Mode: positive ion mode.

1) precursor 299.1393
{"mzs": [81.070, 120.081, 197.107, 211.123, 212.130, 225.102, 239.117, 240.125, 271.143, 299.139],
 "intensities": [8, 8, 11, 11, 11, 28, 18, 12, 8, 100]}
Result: Ion C17H19N2O3+, likely [M+H]+ of C17H18N2O3; structure open. Confidence 0.88. tR 481 s. Collision energy 35.
Annotated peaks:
  81.070 C6H9+
  120.081 C8H10N+
  197.107 C13H13N2+
  211.123 C14H15N2+ (C3H4O3 lost)
  212.130 C14H16N2+•
  225.102 C14H13N2O+ (C3H6O2 lost)
  239.117 C15H15N2O+ (C2H4O2 lost)
  240.125 C15H16N2O+•
  271.143 C16H19N2O2+ (CO lost)
  299.139 precursor

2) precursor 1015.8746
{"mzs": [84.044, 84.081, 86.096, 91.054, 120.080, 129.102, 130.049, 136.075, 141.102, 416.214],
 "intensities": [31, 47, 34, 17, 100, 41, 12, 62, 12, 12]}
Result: By mass alone: 141.102 C7H13N2O+, 136.075 C8H10NO+, 130.049 C5H8NO3+, 129.102 C6H13N2O+, 120.080 C8H10N+, 91.054 C7H7+, 86.096 C5H12N+, 84.081 C5H10N+, 84.044 C4H6NO+. No confident formula. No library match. The spectrum may be mixed. tR 490 s. Collision energy 35.

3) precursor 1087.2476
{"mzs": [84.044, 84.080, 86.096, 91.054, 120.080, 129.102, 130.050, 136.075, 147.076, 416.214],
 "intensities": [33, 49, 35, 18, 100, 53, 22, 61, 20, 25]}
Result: By mass alone: 147.076 C5H11N2O3+, 136.075 C8H10NO+, 130.050 C5H8NO3+, 129.102 C6H13N2O+, 120.080 C8H10N+, 91.054 C7H7+, 86.096 C5H12N+, 84.080 C5H10N+, 84.044 C4H6NO+. No confident formula. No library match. The spectrum may be mixed. tR 492 s. Collision energy 35.

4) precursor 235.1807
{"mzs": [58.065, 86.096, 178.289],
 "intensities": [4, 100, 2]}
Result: Ion C14H23N2O+, likely [M+H]+ of C14H22N2O; structure open. Confidence 0.99. tR 479 s. Collision energy 35.
Annotated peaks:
  86.096 C5H12N+

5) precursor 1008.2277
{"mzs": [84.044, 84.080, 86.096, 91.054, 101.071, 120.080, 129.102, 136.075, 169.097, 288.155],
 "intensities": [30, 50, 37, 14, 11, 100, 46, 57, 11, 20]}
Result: By mass alone: 169.097 C8H13N2O2+, 136.075 C8H10NO+, 129.102 C6H13N2O+, 120.080 C8H10N+, 101.071 C4H9N2O+, 91.054 C7H7+, 86.096 C5H12N+, 84.080 C5H10N+, 84.044 C4H6NO+. No confident formula. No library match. The spectrum may be mixed. tR 493 s. Collision energy 35.

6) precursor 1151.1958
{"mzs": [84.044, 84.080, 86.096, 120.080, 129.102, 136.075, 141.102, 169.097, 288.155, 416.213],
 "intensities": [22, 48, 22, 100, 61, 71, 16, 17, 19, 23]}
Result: By mass alone: 169.097 C8H13N2O2+, 141.102 C7H13N2O+, 136.075 C8H10NO+, 129.102 C6H13N2O+, 120.080 C8H10N+, 86.096 C5H12N+, 84.080 C5H10N+, 84.044 C4H6NO+. No confident formula. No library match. The spectrum may be mixed. tR 492 s. Collision energy 35.

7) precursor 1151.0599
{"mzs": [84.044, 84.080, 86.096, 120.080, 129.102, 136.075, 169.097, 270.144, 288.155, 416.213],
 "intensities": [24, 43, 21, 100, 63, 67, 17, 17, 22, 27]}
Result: By mass alone: 169.097 C8H13N2O2+, 136.075 C8H10NO+, 129.102 C6H13N2O+, 120.080 C8H10N+, 86.096 C5H12N+, 84.080 C5H10N+, 84.044 C4H6NO+. No confident formula. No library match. The spectrum may be mixed. tR 483 s. Collision energy 35.

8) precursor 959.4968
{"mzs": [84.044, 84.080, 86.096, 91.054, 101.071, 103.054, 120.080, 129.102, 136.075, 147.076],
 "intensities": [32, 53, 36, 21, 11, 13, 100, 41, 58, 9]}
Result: By mass alone: 147.076 C5H11N2O3+, 136.075 C8H10NO+, 129.102 C6H13N2O+, 120.080 C8H10N+, 103.054 C8H7+, 101.071 C4H9N2O+, 91.054 C7H7+, 86.096 C5H12N+, 84.080 C5H10N+, 84.044 C4H6NO+. No confident formula. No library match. The spectrum may be mixed. tR 485 s. Collision energy 35.

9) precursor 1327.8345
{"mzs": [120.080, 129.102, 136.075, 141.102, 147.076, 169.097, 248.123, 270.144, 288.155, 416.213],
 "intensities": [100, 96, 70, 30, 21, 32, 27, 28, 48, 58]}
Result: By mass alone: 169.097 C8H13N2O2+, 147.076 C5H11N2O3+, 141.102 C7H13N2O+, 136.075 C8H10NO+, 129.102 C6H13N2O+, 120.080 C8H10N+. No confident formula. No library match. The spectrum may be mixed. tR 488 s. Collision energy 35.

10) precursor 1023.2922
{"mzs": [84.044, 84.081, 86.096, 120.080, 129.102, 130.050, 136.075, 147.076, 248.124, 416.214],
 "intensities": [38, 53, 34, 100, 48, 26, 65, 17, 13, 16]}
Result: By mass alone: 147.076 C5H11N2O3+, 136.075 C8H10NO+, 130.050 C5H8NO3+, 129.102 C6H13N2O+, 120.080 C8H10N+, 86.096 C5H12N+, 84.081 C5H10N+, 84.044 C4H6NO+. No confident formula. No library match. The spectrum may be mixed. tR 489 s. Collision energy 35.

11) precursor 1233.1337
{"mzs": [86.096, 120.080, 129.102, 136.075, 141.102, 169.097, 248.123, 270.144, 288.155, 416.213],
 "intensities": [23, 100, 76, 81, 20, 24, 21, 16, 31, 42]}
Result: By mass alone: 169.097 C8H13N2O2+, 141.102 C7H13N2O+, 136.075 C8H10NO+, 129.102 C6H13N2O+, 120.080 C8H10N+, 86.096 C5H12N+. No confident formula. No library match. The spectrum may be mixed. tR 494 s. Collision energy 35.

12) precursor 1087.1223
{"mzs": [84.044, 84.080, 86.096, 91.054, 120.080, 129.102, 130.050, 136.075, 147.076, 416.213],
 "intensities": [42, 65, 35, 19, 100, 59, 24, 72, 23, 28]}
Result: By mass alone: 147.076 C5H11N2O3+, 136.075 C8H10NO+, 130.050 C5H8NO3+, 129.102 C6H13N2O+, 120.080 C8H10N+, 91.054 C7H7+, 86.096 C5H12N+, 84.080 C5H10N+, 84.044 C4H6NO+. No confident formula. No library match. The spectrum may be mixed. tR 488 s. Collision energy 35.

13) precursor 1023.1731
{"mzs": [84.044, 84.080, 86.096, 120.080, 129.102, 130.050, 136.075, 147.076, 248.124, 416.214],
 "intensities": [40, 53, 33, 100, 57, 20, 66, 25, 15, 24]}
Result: By mass alone: 147.076 C5H11N2O3+, 136.075 C8H10NO+, 130.050 C5H8NO3+, 129.102 C6H13N2O+, 120.080 C8H10N+, 86.096 C5H12N+, 84.080 C5H10N+, 84.044 C4H6NO+. No confident formula. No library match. The spectrum may be mixed. tR 489 s. Collision energy 35.

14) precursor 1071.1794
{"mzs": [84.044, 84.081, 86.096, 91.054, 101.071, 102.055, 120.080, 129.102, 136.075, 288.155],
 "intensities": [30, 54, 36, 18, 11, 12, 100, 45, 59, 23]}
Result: By mass alone: 136.075 C8H10NO+, 129.102 C6H13N2O+, 120.080 C8H10N+, 102.055 C4H8NO2+, 101.071 C4H9N2O+, 91.054 C7H7+, 86.096 C5H12N+, 84.081 C5H10N+, 84.044 C4H6NO+. No confident formula. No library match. tR 494 s. Collision energy 35.

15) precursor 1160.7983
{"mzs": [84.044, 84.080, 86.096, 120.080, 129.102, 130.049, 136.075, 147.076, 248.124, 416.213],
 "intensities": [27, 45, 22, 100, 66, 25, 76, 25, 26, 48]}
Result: By mass alone: 147.076 C5H11N2O3+, 136.075 C8H10NO+, 130.049 C5H8NO3+, 129.102 C6H13N2O+, 120.080 C8H10N+, 86.096 C5H12N+, 84.080 C5H10N+, 84.044 C4H6NO+. No confident formula. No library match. The spectrum may be mixed. tR 483 s. Collision energy 35.

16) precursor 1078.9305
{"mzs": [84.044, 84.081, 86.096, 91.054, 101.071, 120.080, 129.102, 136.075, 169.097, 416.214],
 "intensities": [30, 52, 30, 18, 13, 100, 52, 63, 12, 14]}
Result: Reads as multiply charged ion. This ion alone may not settle the call. Confidence 0.90. The spectrum may be mixed. tR 484 s. Collision energy 35.

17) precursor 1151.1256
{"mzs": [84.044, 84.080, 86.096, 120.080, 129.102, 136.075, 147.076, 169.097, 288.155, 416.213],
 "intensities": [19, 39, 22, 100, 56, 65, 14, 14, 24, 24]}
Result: By mass alone: 169.097 C8H13N2O2+, 147.076 C5H11N2O3+, 136.075 C8H10NO+, 129.102 C6H13N2O+, 120.080 C8H10N+, 86.096 C5H12N+, 84.080 C5H10N+, 84.044 C4H6NO+. No confident formula. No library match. The spectrum may be mixed. tR 491 s. Collision energy 35.

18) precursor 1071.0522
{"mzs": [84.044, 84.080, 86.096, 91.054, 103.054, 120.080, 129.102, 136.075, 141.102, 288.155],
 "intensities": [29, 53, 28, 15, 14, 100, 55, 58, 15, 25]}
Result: By mass alone: 141.102 C7H13N2O+, 136.075 C8H10NO+, 129.102 C6H13N2O+, 120.080 C8H10N+, 103.054 C8H7+, 91.054 C7H7+, 86.096 C5H12N+, 84.080 C5H10N+, 84.044 C4H6NO+. No confident formula. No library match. The spectrum may be mixed. tR 489 s. Collision energy 35.

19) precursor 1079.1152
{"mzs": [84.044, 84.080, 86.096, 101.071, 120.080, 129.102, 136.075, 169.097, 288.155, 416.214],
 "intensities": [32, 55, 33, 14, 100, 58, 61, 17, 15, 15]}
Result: By mass alone: 169.097 C8H13N2O2+, 136.075 C8H10NO+, 129.102 C6H13N2O+, 120.080 C8H10N+, 101.071 C4H9N2O+, 86.096 C5H12N+, 84.080 C5H10N+, 84.044 C4H6NO+. No confident formula. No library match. The spectrum may be mixed. tR 493 s. Collision energy 35.

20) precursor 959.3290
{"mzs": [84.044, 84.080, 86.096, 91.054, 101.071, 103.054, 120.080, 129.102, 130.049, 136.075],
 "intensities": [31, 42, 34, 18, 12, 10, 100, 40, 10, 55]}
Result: By mass alone: 136.075 C8H10NO+, 130.049 C5H8NO3+, 129.102 C6H13N2O+, 120.080 C8H10N+, 103.054 C8H7+, 101.071 C4H9N2O+, 91.054 C7H7+, 86.096 C5H12N+, 84.080 C5H10N+, 84.044 C4H6NO+. No confident formula. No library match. The spectrum may be mixed. tR 485 s. Collision energy 35.

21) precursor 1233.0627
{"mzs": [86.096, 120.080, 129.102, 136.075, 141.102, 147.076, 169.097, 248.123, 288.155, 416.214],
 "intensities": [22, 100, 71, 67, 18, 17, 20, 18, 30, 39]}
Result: By mass alone: 169.097 C8H13N2O2+, 147.076 C5H11N2O3+, 141.102 C7H13N2O+, 136.075 C8H10NO+, 129.102 C6H13N2O+, 120.080 C8H10N+, 86.096 C5H12N+. No confident formula. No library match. The spectrum may be mixed. tR 484 s. Collision energy 35.

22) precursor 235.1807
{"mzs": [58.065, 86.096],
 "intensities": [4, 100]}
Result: Ion C14H23N2O+, likely [M+H]+ of C14H22N2O; structure open. Confidence 0.99. tR 483 s. Collision energy 35.
Annotated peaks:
  58.065 C3H8N+
  86.096 C5H12N+

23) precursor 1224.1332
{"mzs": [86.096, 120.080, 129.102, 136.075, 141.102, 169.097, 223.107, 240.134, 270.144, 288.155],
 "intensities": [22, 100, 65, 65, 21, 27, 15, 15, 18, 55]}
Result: By mass alone: 169.097 C8H13N2O2+, 141.102 C7H13N2O+, 136.075 C8H10NO+, 129.102 C6H13N2O+, 120.080 C8H10N+, 86.096 C5H12N+. No confident formula. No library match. The spectrum may be mixed. tR 490 s. Collision energy 35.

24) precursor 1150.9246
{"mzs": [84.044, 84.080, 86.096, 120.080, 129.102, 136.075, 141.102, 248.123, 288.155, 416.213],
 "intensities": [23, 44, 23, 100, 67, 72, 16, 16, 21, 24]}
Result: By mass alone: 141.102 C7H13N2O+, 136.075 C8H10NO+, 129.102 C6H13N2O+, 120.080 C8H10N+, 86.096 C5H12N+, 84.080 C5H10N+, 84.044 C4H6NO+. No confident formula. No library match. The spectrum may be mixed. tR 490 s. Collision energy 35.

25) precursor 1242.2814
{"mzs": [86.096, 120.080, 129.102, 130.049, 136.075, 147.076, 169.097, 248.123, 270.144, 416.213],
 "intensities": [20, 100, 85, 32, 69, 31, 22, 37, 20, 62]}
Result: By mass alone: 169.097 C8H13N2O2+, 147.076 C5H11N2O3+, 136.075 C8H10NO+, 130.049 C5H8NO3+, 129.102 C6H13N2O+, 120.080 C8H10N+, 86.096 C5H12N+. No confident formula. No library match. The spectrum may be mixed. tR 489 s. Collision energy 35.

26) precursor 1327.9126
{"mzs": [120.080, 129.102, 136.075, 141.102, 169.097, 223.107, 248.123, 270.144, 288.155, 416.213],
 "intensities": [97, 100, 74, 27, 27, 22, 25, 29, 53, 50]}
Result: By mass alone: 169.097 C8H13N2O2+, 141.102 C7H13N2O+, 136.075 C8H10NO+, 129.102 C6H13N2O+, 120.080 C8H10N+. No confident formula. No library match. The spectrum may be mixed. tR 486 s. Collision energy 35.

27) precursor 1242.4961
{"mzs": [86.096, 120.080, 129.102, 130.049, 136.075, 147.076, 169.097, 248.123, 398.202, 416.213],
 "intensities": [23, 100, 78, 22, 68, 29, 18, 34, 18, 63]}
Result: By mass alone: 169.097 C8H13N2O2+, 147.076 C5H11N2O3+, 136.075 C8H10NO+, 130.049 C5H8NO3+, 129.102 C6H13N2O+, 120.080 C8H10N+, 86.096 C5H12N+. No confident formula. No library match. The spectrum may be mixed. tR 489 s. Collision energy 35.

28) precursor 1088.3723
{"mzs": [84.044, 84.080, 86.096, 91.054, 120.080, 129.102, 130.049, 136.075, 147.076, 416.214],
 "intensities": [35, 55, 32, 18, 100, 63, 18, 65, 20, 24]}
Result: By mass alone: 147.076 C5H11N2O3+, 136.075 C8H10NO+, 130.049 C5H8NO3+, 129.102 C6H13N2O+, 120.080 C8H10N+, 91.054 C7H7+, 86.096 C5H12N+, 84.080 C5H10N+, 84.044 C4H6NO+. No confident formula. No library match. The spectrum may be mixed. tR 483 s. Collision energy 35.

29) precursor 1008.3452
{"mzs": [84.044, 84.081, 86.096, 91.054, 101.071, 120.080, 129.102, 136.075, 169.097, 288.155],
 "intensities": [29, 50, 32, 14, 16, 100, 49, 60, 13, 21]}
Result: By mass alone: 169.097 C8H13N2O2+, 136.075 C8H10NO+, 129.102 C6H13N2O+, 120.080 C8H10N+, 101.071 C4H9N2O+, 91.054 C7H7+, 86.096 C5H12N+, 84.081 C5H10N+, 84.044 C4H6NO+. No confident formula. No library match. The spectrum may be mixed. tR 486 s. Collision energy 35.

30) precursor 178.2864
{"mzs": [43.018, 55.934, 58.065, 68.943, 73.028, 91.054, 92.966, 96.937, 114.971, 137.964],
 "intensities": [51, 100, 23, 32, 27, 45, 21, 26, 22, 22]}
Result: No confident formula. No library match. tR 490 s. Collision energy 35.

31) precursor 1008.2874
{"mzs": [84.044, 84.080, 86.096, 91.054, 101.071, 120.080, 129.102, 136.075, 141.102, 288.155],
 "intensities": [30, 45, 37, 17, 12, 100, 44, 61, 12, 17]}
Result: By mass alone: 141.102 C7H13N2O+, 136.075 C8H10NO+, 129.102 C6H13N2O+, 120.080 C8H10N+, 101.071 C4H9N2O+, 91.054 C7H7+, 86.096 C5H12N+, 84.080 C5H10N+, 84.044 C4H6NO+. No confident formula. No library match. The spectrum may be mixed. tR 492 s. Collision energy 35.

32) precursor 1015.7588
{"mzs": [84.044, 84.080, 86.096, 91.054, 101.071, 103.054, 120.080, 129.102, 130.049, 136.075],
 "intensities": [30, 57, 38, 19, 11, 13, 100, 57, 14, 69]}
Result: By mass alone: 136.075 C8H10NO+, 130.049 C5H8NO3+, 129.102 C6H13N2O+, 120.080 C8H10N+, 103.054 C8H7+, 101.071 C4H9N2O+, 91.054 C7H7+, 86.096 C5H12N+, 84.080 C5H10N+, 84.044 C4H6NO+. No confident formula. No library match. The spectrum may be mixed. tR 494 s. Collision energy 35.

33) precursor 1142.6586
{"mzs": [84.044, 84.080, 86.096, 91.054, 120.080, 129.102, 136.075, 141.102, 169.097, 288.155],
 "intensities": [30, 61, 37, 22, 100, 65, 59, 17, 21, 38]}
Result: By mass alone: 169.097 C8H13N2O2+, 141.102 C7H13N2O+, 136.075 C8H10NO+, 129.102 C6H13N2O+, 120.080 C8H10N+, 91.054 C7H7+, 86.096 C5H12N+, 84.080 C5H10N+, 84.044 C4H6NO+. No confident formula. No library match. The spectrum may be mixed. tR 492 s. Collision energy 35.

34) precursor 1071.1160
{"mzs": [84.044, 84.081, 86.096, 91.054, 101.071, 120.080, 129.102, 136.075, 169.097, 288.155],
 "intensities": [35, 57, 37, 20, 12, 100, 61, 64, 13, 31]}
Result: By mass alone: 169.097 C8H13N2O2+, 136.075 C8H10NO+, 129.102 C6H13N2O+, 120.080 C8H10N+, 101.071 C4H9N2O+, 91.054 C7H7+, 86.096 C5H12N+, 84.081 C5H10N+, 84.044 C4H6NO+. No confident formula. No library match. The spectrum may be mixed. tR 490 s. Collision energy 35.

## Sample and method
Organism: Homo sapiens
Instrument: Thermo Orbitrap Fusion Lumos Tribrid
Method: reversed-phase positive
Treatment: CD19 CAR T cell therapy
Clinical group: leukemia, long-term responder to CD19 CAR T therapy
Material: bone marrow serum
Time: day 28 after CAR T infusion
Sample metadata: sample source: Bone marrow serum
Project: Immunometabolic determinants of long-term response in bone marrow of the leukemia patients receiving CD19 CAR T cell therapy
